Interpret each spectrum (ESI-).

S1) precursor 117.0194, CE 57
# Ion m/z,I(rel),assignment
73.0295,100.0,C3H5O2-
99.0090,10.9,C4H3O3-
99.9258,92.3,
117.0192,18.1,C4H5O4- precursor
Which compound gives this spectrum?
[M-H]- of C4H6O4, probably Succinic acid, O=C(O)CCC(=O)O. Observed at 355 s.
Ranked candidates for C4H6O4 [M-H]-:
  Succinic acid, O=C(O)CCC(=O)O: 75%
  something else: 25%

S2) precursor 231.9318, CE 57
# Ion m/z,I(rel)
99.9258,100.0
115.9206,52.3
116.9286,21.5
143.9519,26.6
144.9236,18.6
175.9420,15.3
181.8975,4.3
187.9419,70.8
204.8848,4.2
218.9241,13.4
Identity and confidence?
Reads as inorganic or metal-containing ion. Observed at 355 s.

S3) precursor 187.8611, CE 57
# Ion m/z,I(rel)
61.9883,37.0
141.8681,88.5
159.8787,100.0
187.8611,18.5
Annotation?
Reads as inorganic or metal-containing ion. Observed at 356 s.

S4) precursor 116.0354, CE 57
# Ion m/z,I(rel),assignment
70.0297,5.5,C3H4NO-
72.0455,33.2,C3H6NO-
73.0295,68.3,C3H5O2-
88.0405,6.3,C3H6NO2-
89.0144,9.5,
98.0247,55.6,C4H4NO2-
99.0084,13.5,C4H3O3-
99.9258,100.0,
116.0349,20.0,C4H6NO3- precursor
Which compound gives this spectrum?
The ion is C4H6NO3-. Observed at 356 s.

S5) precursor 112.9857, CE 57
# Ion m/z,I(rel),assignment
68.9958,100.0,CF3-
Best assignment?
[M-H]- of C2HF3O2, probably Trifluoroacetic acid, O=C(O)C(F)(F)F. Likely class: Carboxylic acids and derivatives. Observed at 356 s.
Ranked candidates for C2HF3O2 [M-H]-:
  Trifluoroacetic acid, O=C(O)C(F)(F)F: 77%
  something else: 23%

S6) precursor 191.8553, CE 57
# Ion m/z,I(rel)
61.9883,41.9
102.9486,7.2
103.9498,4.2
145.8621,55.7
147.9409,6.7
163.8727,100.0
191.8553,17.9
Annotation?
Reads as inorganic or metal-containing ion. Observed at 357 s.

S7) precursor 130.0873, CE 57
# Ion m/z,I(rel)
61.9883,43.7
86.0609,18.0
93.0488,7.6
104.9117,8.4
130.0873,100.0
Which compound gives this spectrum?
The ion is C6H12NO2-. This scan alone may not settle the call. Observed at 357 s.

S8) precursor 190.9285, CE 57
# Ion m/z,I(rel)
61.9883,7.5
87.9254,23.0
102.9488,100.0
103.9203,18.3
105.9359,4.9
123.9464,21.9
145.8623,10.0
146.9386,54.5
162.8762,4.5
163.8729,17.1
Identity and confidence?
Reads as inorganic or metal-containing ion. Observed at 357 s.

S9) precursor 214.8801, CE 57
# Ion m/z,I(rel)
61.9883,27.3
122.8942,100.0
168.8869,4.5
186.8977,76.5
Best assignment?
Reads as inorganic or metal-containing ion. Observed at 357 s.

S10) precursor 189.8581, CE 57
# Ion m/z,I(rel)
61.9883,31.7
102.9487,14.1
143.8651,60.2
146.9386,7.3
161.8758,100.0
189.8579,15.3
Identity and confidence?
Reads as inorganic or metal-containing ion. Observed at 358 s.

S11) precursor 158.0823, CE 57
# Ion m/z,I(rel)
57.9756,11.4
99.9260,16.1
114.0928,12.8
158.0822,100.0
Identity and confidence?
Ion C7H12NO3-, likely [M-H]- of C7H13NO3; structure open. Observed at 358 s.

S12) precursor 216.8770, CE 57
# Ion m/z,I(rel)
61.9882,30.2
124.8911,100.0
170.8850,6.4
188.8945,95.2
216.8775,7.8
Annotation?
Reads as inorganic or metal-containing ion. Observed at 359 s.

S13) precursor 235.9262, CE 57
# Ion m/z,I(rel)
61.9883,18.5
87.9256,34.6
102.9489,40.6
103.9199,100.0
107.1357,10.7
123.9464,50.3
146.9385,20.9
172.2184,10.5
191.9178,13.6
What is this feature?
Reads as inorganic or metal-containing ion. Observed at 359 s.

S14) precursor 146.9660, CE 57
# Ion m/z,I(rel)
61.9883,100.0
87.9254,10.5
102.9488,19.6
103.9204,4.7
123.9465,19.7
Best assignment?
Reads as inorganic or metal-containing ion. This scan alone may not settle the call. Observed at 359 s.

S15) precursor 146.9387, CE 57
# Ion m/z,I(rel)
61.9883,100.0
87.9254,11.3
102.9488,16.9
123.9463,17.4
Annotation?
Reads as inorganic or metal-containing ion. The spectrum may be mixed. Observed at 360 s.

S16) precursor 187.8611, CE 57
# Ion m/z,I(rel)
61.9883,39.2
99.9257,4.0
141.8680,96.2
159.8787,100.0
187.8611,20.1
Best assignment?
Reads as inorganic or metal-containing ion. Observed at 360 s.

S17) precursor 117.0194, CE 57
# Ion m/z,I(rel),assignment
73.0295,93.0,C3H5O2-
99.0087,10.4,C4H3O3-
99.9258,100.0,
100.9260,5.2,
117.0194,16.2,C4H5O4- precursor
Best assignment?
[M-H]- of C4H6O4, probably Succinic acid, O=C(O)CCC(=O)O. Observed at 360 s.
Ranked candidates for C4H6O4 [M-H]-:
  Succinic acid, O=C(O)CCC(=O)O: 75%
  something else: 25%

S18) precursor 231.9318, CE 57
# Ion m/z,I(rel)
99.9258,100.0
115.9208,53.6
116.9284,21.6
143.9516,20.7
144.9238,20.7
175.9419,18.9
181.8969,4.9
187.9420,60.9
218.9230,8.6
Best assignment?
Reads as inorganic or metal-containing ion. Observed at 361 s.

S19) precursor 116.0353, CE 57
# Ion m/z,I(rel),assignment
50.9880,4.1,
70.0297,4.8,C3H4NO-
72.0456,28.0,C3H6NO-
73.0296,78.0,C3H5O2-
88.0405,5.7,C3H6NO2-
98.0247,60.6,C4H4NO2-
99.0085,10.4,C4H3O3-
99.9258,100.0,
104.9026,4.5,
116.0350,17.9,C4H6NO3- precursor
Annotation?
The ion is C4H6NO3-. Observed at 361 s.

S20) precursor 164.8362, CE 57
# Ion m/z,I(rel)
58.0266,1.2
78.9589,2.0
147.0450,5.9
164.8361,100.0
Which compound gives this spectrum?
Reads as inorganic or metal-containing ion. This scan alone may not settle the call. Observed at 361 s.

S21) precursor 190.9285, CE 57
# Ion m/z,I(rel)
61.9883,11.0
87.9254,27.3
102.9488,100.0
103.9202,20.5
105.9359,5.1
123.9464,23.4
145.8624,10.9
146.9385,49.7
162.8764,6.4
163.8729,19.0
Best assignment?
Reads as inorganic or metal-containing ion. Observed at 362 s.

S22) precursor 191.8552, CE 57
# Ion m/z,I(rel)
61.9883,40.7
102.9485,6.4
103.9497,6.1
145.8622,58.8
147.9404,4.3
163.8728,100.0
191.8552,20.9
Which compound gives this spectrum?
Reads as inorganic or metal-containing ion. Observed at 362 s.

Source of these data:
Organism listed for the study: Eggerthella lenta
MS platform: Thermo Q Exactive HF hybrid Orbitrap
Sample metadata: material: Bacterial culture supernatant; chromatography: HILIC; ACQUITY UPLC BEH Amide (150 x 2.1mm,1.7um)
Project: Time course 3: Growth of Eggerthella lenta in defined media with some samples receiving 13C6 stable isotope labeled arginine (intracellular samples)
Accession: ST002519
